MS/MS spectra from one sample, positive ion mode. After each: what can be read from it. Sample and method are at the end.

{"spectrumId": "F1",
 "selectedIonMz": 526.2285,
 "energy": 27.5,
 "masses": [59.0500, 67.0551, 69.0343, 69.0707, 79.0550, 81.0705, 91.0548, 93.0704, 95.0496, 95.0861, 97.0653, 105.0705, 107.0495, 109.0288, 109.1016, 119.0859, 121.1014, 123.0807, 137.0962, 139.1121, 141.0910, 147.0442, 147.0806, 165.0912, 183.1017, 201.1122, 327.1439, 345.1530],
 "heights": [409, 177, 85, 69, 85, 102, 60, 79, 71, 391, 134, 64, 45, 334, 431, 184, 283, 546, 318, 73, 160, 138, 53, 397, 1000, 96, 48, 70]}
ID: Likely formula C25H32O11 ([M+NH4]+, ion C25H36NO11+). (p = 0.72).
Annotated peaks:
- 59.0500 C3H7O+
- 67.0551 C5H7+
- 69.0343 C4H5O+
- 69.0707 C5H9+
- 79.0550 C6H7+
- 81.0705 C6H9+
- 91.0548 C7H7+
- 93.0704 C7H9+
- 95.0496 C6H7O+
- 95.0861 C7H11+
- 97.0653 C6H9O+
- 105.0705 C8H9+
- 107.0495 C7H7O+
- 109.0288 C6H5O2+
- 109.1016 C8H13+
- 119.0859 C9H11+
- 121.1014 C9H13+
- 123.0807 C8H11O+
- 137.0962 C9H13O+
- 139.1121 C9H15O+
- 141.0910 C8H13O2+
- 147.0442 C9H7O2+
- 147.0806 C10H11O+
- 165.0912 C10H13O2+
- 183.1017 C10H15O3+
- 201.1122 C10H17O4+
- 327.1439 C16H23O7+ (C9H13NO4 lost)

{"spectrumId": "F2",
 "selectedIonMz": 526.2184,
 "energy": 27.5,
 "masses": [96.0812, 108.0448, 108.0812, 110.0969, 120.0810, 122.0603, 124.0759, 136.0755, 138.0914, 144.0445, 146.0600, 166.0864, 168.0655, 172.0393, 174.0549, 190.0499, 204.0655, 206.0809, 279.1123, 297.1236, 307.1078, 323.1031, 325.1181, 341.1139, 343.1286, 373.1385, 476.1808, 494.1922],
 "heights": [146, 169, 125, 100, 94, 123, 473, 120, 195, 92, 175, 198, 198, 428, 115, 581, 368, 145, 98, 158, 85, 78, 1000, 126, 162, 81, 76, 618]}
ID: Likely formula C27H31N3O8 ([M+H]+, ion C27H32N3O8+). (p = 0.79).
Annotated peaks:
- 96.0812 C6H10N+
- 108.0448 C6H6NO+
- 108.0812 C7H10N+
- 110.0969 C7H12N+
- 120.0810 C8H10N+
- 122.0603 C7H8NO+
- 124.0759 C7H10NO+
- 136.0755 C8H10NO+
- 138.0914 C8H12NO+
- 144.0445 C9H6NO+
- 146.0600 C9H8NO+
- 166.0864 C9H12NO2+
- 168.0655 C8H10NO3+
- 172.0393 C10H6NO2+
- 174.0549 C10H8NO2+
- 190.0499 C10H8NO3+
- 204.0655 C11H10NO3+
- 206.0809 C11H12NO3+
- 279.1123 C17H15N2O2+
- 297.1236 C17H17N2O3+
- 307.1078 C18H15N2O3+
- 323.1031 C18H15N2O4+
- 325.1181 C18H17N2O4+
- 341.1139 C18H17N2O5+ (C9H15NO3 lost)
- 343.1286 C18H19N2O5+ (C9H13NO3 lost)
- 476.1808 C26H26N3O6+ (CH6O2 lost)
- 494.1922 C26H28N3O7+ (CH4O lost)

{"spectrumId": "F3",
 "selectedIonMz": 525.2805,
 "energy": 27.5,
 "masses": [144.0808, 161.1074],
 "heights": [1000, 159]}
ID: Formula candidates: C26H41N2O9+ (78% of fragment height). Assuming C26H41N2O9+: fragments: 161.1074 C10H13N2+, 144.0808 C10H10N+.

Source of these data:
Organism listed for the study: Carya illinoinensis
Instrument: Q Exactive
Dataset: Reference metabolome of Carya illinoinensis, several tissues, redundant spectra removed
